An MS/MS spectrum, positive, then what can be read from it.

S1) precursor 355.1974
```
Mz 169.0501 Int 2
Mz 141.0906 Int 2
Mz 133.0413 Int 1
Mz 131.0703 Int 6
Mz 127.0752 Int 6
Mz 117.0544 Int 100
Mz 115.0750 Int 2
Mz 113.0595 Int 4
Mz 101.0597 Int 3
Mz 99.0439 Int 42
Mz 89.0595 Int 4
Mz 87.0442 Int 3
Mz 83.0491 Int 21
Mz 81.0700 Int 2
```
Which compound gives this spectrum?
Small ions: 131.0703 C6H11O3+, 127.0752 C7H11O2+, 117.0544 C5H9O3+, 99.0439 C5H7O2+, 83.0491 C5H7O+. No confident formula. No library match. tR 140 s.

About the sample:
Organism listed for the study: Homo sapiens
Mass spectrometer: Q Exactive
Sample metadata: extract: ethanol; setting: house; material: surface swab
Study: Homechem LCMS data
Repository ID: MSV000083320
